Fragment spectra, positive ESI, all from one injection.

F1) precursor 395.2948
[127.1118, 1.00] [C8H15O+] [395.2924, 0.93] [precursor] [155.0855, 0.37] [C12H11+] [377.2820, 0.36] [109.1014, 0.33] [C8H13+] [123.1168, 0.24] [C9H15+] [267.1738, 0.22] [C19H23O+] [81.0702, 0.16] [C6H9+] [135.1165, 0.16] [C10H15+] [95.0855, 0.16] [C7H11+] [171.0800, 0.16] [C12H11O+] [69.0704, 0.15] [C5H9+] [173.0963, 0.14] [C12H13O+] [133.1010, 0.14] [C10H13+] [147.1168, 0.13] [C11H15+] [107.0857, 0.13] [C8H11+] [269.1899, 0.12] [C19H25O+] [121.1013, 0.12] [149.1323, 0.12] [C11H17+] [68.0269, 0.12] [147.0805, 0.11] [C10H11O+] [201.1641, 0.11] [C15H21+] [187.1481, 0.11] [C14H19+] [161.1323, 0.11] [C12H17+] [113.0962, 0.11] [C7H13O+] [159.1168, 0.10] [C12H15+] [163.1484, 0.10] [C12H19+] [175.1478, 0.09] [C13H19+]
ID: Tentative composition C27H39O2+. Estimated probability 0.86. Retention time: 17.5 min.
Candidates, with the chance of each: Calcipotriol, C=C1C(=CC=C2CCCC3(C)C2CCC3C(C)C=CC(O)C2CC2)CC(O)CC1O as [M+H-H2O]+: 11% | C=C1CCC(O)CC1=CC=C1CCCC2(C)C(C(C)CC#CC(C)(C)O)=CCC12 as [M+H]+: 4% | other: 85%

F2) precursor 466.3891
[431.3519, 1.00] [C28H47O3+ (H2O + NH3 lost)] [121.1012, 0.36] [413.3392, 0.34] [95.0858, 0.30] [C7H11+] [139.1116, 0.30] [C9H15O+] [127.1118, 0.30] [C8H15O+] [135.1168, 0.29] [C10H15+] [109.1013, 0.26] [C8H13+] [155.1062, 0.23] [C9H15O2+] [133.1010, 0.19] [C10H13+] [209.1536, 0.18] [C13H21O2+] [183.1379, 0.18] [C11H19O2+] [395.3303, 0.17] [C28H43O+ (H9NO3 lost)] [107.0857, 0.17] [C8H11+] [147.1166, 0.17] [C11H15+] [81.0702, 0.17] [C6H9+] [149.1322, 0.16] [C11H17+] [125.0963, 0.15] [C8H13O+] [161.1324, 0.14] [C12H17+] [173.1321, 0.14] [C13H17+] [189.1635, 0.14] [C14H21+] [201.1636, 0.13] [C15H21+] [93.0702, 0.13] [C7H9+] [187.1482, 0.11] [C14H19+] [163.1480, 0.11] [C12H19+] [243.2106, 0.11] [C18H27+] [191.1428, 0.11] [C13H19O+] [113.0961, 0.11] [C7H13O+]
ID: Likely formula C28H48O4 ([M+NH4]+, ion C28H52NO4+). Estimated probability 0.78. Retention time: 17.4 min.

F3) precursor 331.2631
[331.2626, 1.00] [precursor] [121.1012, 0.79] [163.1478, 0.79] [C12H19+] [313.2513, 0.71] [95.0859, 0.62] [C7H11+] [93.0703, 0.50] [C7H9+] [159.1163, 0.47] [C12H15+] [147.1168, 0.44] [C11H15+] [107.0856, 0.44] [C8H11+] [81.0705, 0.43] [C6H9+] [113.0964, 0.39] [C7H13O+] [255.2109, 0.39] [C19H27+ (C3H8O2 lost)] [173.1324, 0.38] [C13H17+] [119.0856, 0.38] [C9H11+] [111.0805, 0.37] [C7H11O+] [161.1325, 0.35] [C12H17+] [109.1011, 0.35] [C8H13+] [137.0964, 0.34] [C9H13O+] [133.1013, 0.30] [C10H13+] [187.1485, 0.29] [C14H19+] [295.2424, 0.29] [C22H31+ (2 H2O lost)] [145.1008, 0.27] [C11H13+] [71.0496, 0.26] [C4H7O+] [175.1481, 0.26] [C13H19+] [273.2211, 0.26] [C19H29O+ (C3H6O lost)] [105.0701, 0.25] [C8H9+] [189.1633, 0.23] [C14H21+] [123.1166, 0.20] [C9H15+]
ID: Likely formula C22H34O2 ([M+H]+, ion C22H35O2+). Estimated probability 0.72. Retention time: 17.4 min.
Candidates for C22H34O2 [M+H]+, with the chance of each: C=C1CCC(O)CC1=CC=C1CCCC2(C)C1CCC2C(C)(C)O: 5% | CC(=O)C1CCC2C3CCC4(C)CC(=O)CCC4(C)C3CCC12C: 5% | CC(=O)C1CCC2C3CCC4CC(=O)CC(C)C4(C)C3CCC12C: 3% | 17beta-Hydroxy-4,4,17-trimethylandrost-5-en-3-one, CC1(C)C(=O)CCC2(C)C1=CCC1C2CCC2(C)C1CCC2(C)O: 3% | other: 84%

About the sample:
Sample origin: Solanum capsicoides
Mass spectrometer: Q Exactive Plus
Study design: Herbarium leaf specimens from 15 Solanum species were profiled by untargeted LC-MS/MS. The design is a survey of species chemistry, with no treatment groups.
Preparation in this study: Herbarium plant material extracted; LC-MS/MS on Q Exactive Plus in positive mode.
Method: positive mode, Q Exactive Plus
Material: herbarium plant specimen
Dataset: RFA Herbarium Solanum samples 2018
Repository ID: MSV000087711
